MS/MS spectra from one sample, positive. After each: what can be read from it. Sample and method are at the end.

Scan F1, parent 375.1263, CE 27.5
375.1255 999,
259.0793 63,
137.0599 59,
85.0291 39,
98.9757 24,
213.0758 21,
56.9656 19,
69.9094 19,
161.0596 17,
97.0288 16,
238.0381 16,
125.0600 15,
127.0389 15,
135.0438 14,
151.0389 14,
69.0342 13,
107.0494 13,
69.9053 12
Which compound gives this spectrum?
Small ions: 125.0600 C7H9O2+, 107.0494 C7H7O+, 97.0288 C5H5O2+, 85.0291 C4H5O2+, 69.0342 C4H5O+.

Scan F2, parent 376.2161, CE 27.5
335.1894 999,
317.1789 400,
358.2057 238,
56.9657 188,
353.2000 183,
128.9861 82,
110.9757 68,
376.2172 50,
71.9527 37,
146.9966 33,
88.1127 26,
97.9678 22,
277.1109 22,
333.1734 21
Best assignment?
Losses from the precursor: H2O to 358.2057. Tentative formulas, best first: C18H34NO5S+, score 0.29.

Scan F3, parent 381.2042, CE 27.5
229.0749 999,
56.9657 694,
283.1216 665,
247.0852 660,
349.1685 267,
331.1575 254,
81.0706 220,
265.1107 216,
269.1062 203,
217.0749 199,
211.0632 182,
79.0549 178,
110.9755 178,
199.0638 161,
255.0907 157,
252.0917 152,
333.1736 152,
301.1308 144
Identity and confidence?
Reads as metal adduct ion. (p = 0.50).

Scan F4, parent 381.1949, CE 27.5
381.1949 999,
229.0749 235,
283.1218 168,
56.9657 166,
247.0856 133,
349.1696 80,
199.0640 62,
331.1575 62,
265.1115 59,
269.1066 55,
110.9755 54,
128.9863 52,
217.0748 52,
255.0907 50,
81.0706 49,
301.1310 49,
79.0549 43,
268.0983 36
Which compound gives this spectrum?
Losses from the precursor: CH4O to 349.1696. Small ions: 81.0706 C6H9+, 79.0549 C6H7+.

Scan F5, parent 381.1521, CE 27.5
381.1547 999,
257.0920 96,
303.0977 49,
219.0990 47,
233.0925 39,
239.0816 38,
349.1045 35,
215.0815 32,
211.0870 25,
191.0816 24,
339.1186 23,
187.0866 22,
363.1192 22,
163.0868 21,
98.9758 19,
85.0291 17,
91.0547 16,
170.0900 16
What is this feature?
Losses from the precursor: C6H10O5 to 219.0990. Small ions: 91.0547 C7H7+, 85.0291 C4H5O2+. Often a marker: 91.0547 (benzyl or tropylium); isomers are possible.

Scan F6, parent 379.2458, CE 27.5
379.2458 999 precursor,
349.2340 30 C19H34NaO4+ (loss of CH2O),
93.0705 22 C7H9+,
95.0860 20 C7H11+,
105.0702 18 C8H9+,
119.0861 18 C9H11+,
91.0548 17 C7H7+,
56.9657 16,
81.0706 16 C6H9+,
107.0862 15 C8H11+,
67.0551 14 C5H7+,
69.0707 13 C5H9+,
98.9759 11,
133.1015 11 C10H13+,
229.0758 11,
367.2300 11,
81.0339 10 C5H5O+,
121.1015 10 C9H13+
Best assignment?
Best ion formula, uncertain: C20H36NaO5+. (p = 0.86).
Candidates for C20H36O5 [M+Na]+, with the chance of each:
- PGF1alpha (LMFA03010137), CCCCCC(O)C=CC1C(O)CC(O)C1CCCCCCC(=O)O: 0.26
- other: 0.74

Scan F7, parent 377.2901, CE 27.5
81.0706 999 C6H9+,
95.0861 760 C7H11+,
93.0705 750 C7H9+,
107.0860 684 C8H11+,
135.1170 560 C10H15+,
67.0551 520 C5H7+,
105.0704 501 C8H9+,
121.1015 482 C9H13+,
109.1017 455 C8H13+,
79.0550 410 C6H7+,
119.0858 390 C9H11+,
147.1170 318 C11H15+,
133.1016 312 C10H13+,
91.0549 295 C7H7+,
123.1172 259 C9H15+,
69.0707 258 C5H9+,
175.1485 206 C13H19+,
149.1327 205 C11H17+
What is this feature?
Likely formula C20H40O6 ([M+H]+, ion C20H41O6+). (p = 0.90).

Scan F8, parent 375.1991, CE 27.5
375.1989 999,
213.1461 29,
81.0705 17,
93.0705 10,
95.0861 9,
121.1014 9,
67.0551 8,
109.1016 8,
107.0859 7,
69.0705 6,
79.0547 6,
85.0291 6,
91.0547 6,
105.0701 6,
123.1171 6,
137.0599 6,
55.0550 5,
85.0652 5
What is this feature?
Losses from the precursor: C6H10O5 to 213.1461. Small ions: 123.1171 C9H15+, 121.1014 C9H13+, 109.1016 C8H13+, 107.0859 C8H11+, 105.0701 C8H9+, 95.0861 C7H11+, 93.0705 C7H9+, 91.0547 C7H7+, 85.0652 C5H9O+, 85.0291 C4H5O2+, 81.0705 C6H9+, 79.0547 C6H7+, 69.0705 C5H9+, 67.0551 C5H7+, 55.0550 C4H7+. Often a marker: 91.0547 (benzyl or tropylium); isomers are possible. Tentative formulas, best first: C16H32NaO8+, score 0.45.

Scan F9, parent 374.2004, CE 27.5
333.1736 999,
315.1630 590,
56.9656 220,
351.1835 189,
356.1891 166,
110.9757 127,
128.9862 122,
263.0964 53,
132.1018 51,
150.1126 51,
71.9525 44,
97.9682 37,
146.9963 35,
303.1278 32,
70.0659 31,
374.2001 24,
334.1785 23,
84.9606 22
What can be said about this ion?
Small ions: 150.1126 C6H16NO3+. Tentative formulas, best first: C18H32NO5S+, score 0.38.

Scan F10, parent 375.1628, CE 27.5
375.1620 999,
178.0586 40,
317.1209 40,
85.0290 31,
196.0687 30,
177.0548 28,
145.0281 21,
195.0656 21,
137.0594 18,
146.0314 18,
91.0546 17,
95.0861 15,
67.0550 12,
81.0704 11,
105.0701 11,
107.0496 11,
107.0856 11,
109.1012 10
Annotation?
Small ions: 109.1012 C8H13+, 107.0856 C8H11+, 107.0496 C7H7O+, 105.0701 C8H9+, 95.0861 C7H11+, 91.0546 C7H7+, 85.0290 C4H5O2+, 81.0704 C6H9+, 67.0550 C5H7+. Often a marker: 91.0546 (benzyl or tropylium); isomers are possible.

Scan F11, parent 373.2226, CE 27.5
211.1701 999 C13H23O2+ (loss of C6H10O5),
109.1017 673 C8H13+,
135.1171 664 C10H15+,
193.1594 466 C13H21O+ (loss of C6H12O6),
175.1485 364 C13H19+ (loss of C6H14O7),
85.0292 352 C4H5O2+,
95.0862 331 C7H11+,
99.0446 297 C5H7O2+,
137.0598 276 C8H9O2+,
67.0552 240 C5H7+,
81.0706 235 C6H9+,
119.0858 235 C9H11+,
107.0862 230 C8H11+,
133.1017 212 C10H13+,
93.0703 190 C7H9+,
69.0343 185 C4H5O+,
69.0708 174 C5H9+,
137.0961 152 C9H13O+
What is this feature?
Likely formula C19H32O7 ([M+H]+, ion C19H33O7+). Likely class: Fatty Acyls. (p = 0.94).
Candidates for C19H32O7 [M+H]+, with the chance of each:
- CC1=CC(=O)CC(C)(C)C1CCC(C)OC1OC(CO)C(O)C(O)C1O: 0.12
- other: 0.88

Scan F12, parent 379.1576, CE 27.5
379.1575 999 precursor,
217.1048 106 C8H18NaO5+ (loss of C6H10O5),
85.0289 20 C4H5O2+,
98.9758 19,
69.0343 11 C4H5O+,
97.0290 11 C5H5O2+,
107.0496 11 C7H7O+,
177.0072 8,
70.9719 7,
217.1251 7,
219.0175 7,
212.0619 6,
158.9966 5
Best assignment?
Best ion formula, uncertain: C14H28NaO10+. (p = 0.84).

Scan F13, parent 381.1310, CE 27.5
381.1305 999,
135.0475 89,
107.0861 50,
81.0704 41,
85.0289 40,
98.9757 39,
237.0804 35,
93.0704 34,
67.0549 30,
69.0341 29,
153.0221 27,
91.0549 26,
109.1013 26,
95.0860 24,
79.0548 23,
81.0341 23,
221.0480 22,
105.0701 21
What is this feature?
Small ions: 109.1013 C8H13+, 107.0861 C8H11+, 105.0701 C8H9+, 95.0860 C7H11+, 93.0704 C7H9+, 91.0549 C7H7+, 85.0289 C4H5O2+, 81.0704 C6H9+, 81.0341 C5H5O+, 79.0548 C6H7+, 69.0341 C4H5O+, 67.0549 C5H7+. Often a marker: 91.0549 (benzyl or tropylium); isomers are possible. Tentative formulas, best first: C14H25N2O8S+, score 0.09.

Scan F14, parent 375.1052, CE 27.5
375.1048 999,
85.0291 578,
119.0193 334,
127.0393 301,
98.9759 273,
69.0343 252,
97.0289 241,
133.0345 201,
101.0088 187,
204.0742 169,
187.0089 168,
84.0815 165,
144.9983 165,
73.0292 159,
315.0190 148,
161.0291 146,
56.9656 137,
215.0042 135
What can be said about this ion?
Small ions: 127.0393 C6H7O3+, 97.0289 C5H5O2+, 85.0291 C4H5O2+, 84.0815 C5H10N+, 73.0292 C3H5O2+, 69.0343 C4H5O+. Often a marker: 84.0815 (lysine or pipecolate immonium); isomers are possible.

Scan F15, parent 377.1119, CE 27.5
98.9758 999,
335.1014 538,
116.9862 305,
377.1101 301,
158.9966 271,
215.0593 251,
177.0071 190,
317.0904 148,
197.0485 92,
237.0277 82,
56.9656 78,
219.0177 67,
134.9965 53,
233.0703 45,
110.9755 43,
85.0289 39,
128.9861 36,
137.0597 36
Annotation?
Losses from the precursor: C2H2O to 335.1014, C2H4O2 to 317.0904, C6H10O5 to 215.0593.

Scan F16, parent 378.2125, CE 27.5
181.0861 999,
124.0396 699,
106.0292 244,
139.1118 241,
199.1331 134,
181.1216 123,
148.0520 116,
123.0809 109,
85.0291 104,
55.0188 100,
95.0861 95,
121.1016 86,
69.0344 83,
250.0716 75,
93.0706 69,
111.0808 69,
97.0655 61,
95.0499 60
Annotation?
Small ions: 124.0396 C6H6NO2+, 123.0809 C8H11O+, 121.1016 C9H13+, 111.0808 C7H11O+, 97.0655 C6H9O+, 95.0861 C7H11+, 95.0499 C6H7O+, 93.0706 C7H9+, 85.0291 C4H5O2+, 69.0344 C4H5O+.

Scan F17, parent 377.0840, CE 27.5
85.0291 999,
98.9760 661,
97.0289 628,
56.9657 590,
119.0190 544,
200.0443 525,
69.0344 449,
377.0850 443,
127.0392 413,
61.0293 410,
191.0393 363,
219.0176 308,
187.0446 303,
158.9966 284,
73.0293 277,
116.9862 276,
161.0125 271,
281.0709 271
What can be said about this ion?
Small ions: 127.0392 C6H7O3+, 97.0289 C5H5O2+, 85.0291 C4H5O2+, 73.0293 C3H5O2+, 69.0344 C4H5O+.

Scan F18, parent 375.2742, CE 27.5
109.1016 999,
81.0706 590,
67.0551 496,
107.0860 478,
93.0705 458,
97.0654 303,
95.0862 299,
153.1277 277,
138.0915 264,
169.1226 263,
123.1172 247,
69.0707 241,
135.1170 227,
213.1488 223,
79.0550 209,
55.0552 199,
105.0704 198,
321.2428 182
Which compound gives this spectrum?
Losses from the precursor: 3 H2O to 321.2428. Tentative formulas, best first: C20H39O6+, score 0.79. If right, neutral C20H38O6, [M+H]+. Under C20H39O6+: fragment formulas: 321.2428 C20H33O3+, 213.1488 C12H21O3+, 169.1226 C10H17O2+, 153.1277 C10H17O+, 135.1170 C10H15+, 123.1172 C9H15+, 109.1016 C8H13+, 107.0860 C8H11+, 105.0704 C8H9+, 97.0654 C6H9O+, 95.0862 C7H11+, 93.0705 C7H9+, 81.0706 C6H9+, 79.0550 C6H7+, 69.0707 C5H9+, 67.0551 C5H7+, 55.0552 C4H7+.

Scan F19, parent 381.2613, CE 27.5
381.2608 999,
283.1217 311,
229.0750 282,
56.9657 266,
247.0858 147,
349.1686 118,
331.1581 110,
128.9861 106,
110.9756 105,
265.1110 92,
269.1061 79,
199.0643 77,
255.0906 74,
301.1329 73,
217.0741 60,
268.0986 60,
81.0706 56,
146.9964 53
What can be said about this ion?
Small ions: 81.0706 C6H9+.

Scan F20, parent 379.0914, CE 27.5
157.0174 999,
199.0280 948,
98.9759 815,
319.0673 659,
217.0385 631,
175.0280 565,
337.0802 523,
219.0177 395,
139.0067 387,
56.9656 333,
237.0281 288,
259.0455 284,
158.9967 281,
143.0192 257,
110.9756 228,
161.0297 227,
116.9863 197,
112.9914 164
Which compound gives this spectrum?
Likely calcium adduct ion: CaC14H22NO7Na+. (p = 0.53).

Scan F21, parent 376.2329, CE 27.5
97.1018 999 C7H13+,
55.0552 953 C4H7+,
67.0550 767 C5H7+,
91.0547 754 C7H7+,
125.0963 743 C8H13O+,
79.0549 674 C6H7+,
57.0344 641 C3H5O+,
81.0342 613 C5H5O+,
83.0863 565 C6H11+,
81.0707 541 C6H9+,
75.0449 535 C3H7O2+,
107.0859 514 C8H11+,
95.0499 464 C6H7O+,
93.0705 422 C7H9+,
69.0708 416 C5H9+,
223.1326 366,
83.0497 357 C5H7O+,
95.0860 340 C7H11+
Annotation?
Best ion formula, uncertain: C18H34NO7+. (p = 0.50).

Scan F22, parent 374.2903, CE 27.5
351.1822 999,
67.0551 830 C5H7+,
81.0704 744 C6H9+,
93.0706 679 C7H9+,
105.0339 670 C7H5O+,
173.1176 619 C9H17O3+,
107.0493 603 C7H7O+,
107.0860 574 C8H11+,
109.1015 568 C8H13+,
187.1328 563 C10H19O3+ (loss of C10H21NO2),
333.1721 560,
79.0548 556 C6H7+,
71.0500 526 C4H7O+,
95.0859 479 C7H11+,
275.2018 450 C18H27O2+ (loss of C2H13NO3),
91.0547 400 C7H7+,
55.0551 389 C4H7+,
137.0597 357 C8H9O2+
Annotation?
Likely formula C20H36O5 ([M+NH4]+, ion C20H40NO5+). (p = 0.81).

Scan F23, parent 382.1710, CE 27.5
220.1181 999 C9H18NO5+ (loss of C6H10O5),
90.0556 523 C3H8NO2+,
202.1077 181 C9H16NO4+ (loss of C6H12O6),
184.0970 113 C9H14NO3+ (loss of C6H14O7),
98.0242 99 C4H4NO2+,
124.0760 82 C7H10NO+,
72.0452 74 C3H6NO+,
116.0346 71 C4H6NO3+,
85.0655 49 C5H9O+,
85.0292 47 C4H5O2+,
142.0862 34,
95.0497 30,
103.0758 28,
59.0499 24,
69.0707 23,
73.0291 23,
113.0601 21
Which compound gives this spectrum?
Tentatively CC(C)(COC1OC(CO)C(O)C(O)C1O)C(O)C(=O)NCCC(=O)O or a related isomer (C15H27NO10, [M+H]+). Likely class: Fatty Acyls. (p = 0.68).
Candidates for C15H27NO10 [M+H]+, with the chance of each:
- CC(C)(COC1OC(CO)C(O)C(O)C1O)C(O)C(=O)NCCC(=O)O: 0.23
- other: 0.77

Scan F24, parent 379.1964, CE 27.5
59.0500 999 C3H7O+,
101.0602 950 C5H9O2+,
85.0291 467 C4H5O2+,
83.0498 370 C5H7O+,
127.0394 355 C6H7O3+,
119.0705 307 C5H11O3+,
245.1019 303 C11H17O6+ (loss of C6H14O3),
69.0343 291 C4H5O+,
97.0290 289 C5H5O2+,
81.0706 246 C6H9+,
55.0552 218 C4H7+,
81.0340 206 C5H5O+,
145.0496 184 C6H9O4+,
285.1338 162 C14H21O6+ (loss of C3H10O3),
227.0912 155,
109.0290 145 C6H5O2+,
187.0601 126 C8H11O5+ (loss of C9H20O4),
99.0810 121 C6H11O+
Annotation?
Best ion formula, uncertain: C17H31O9+. (p = 0.59).

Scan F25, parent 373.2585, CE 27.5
107.0496 999 C7H7O+,
285.1009 323,
137.0599 288 C8H9O2+,
81.0706 281 C6H9+,
93.0705 225 C7H9+,
97.1018 221 C7H13+,
267.0902 206,
79.0550 193 C6H7+,
121.1016 191 C9H13+,
91.0548 170 C7H7+,
69.0706 165 C5H9+,
55.0551 162 C4H7+,
95.0861 160 C7H11+,
105.0339 156 C7H5O+,
107.0859 149 C8H11+,
105.0705 139 C8H9+,
67.0551 138 C5H7+,
109.1015 118 C8H13+
What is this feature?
Best ion formula, uncertain: C20H37O6+. (p = 0.83).

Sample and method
Species named by the depositors: Salix chienii
Mass spectrometer: Q Exactive
Dataset: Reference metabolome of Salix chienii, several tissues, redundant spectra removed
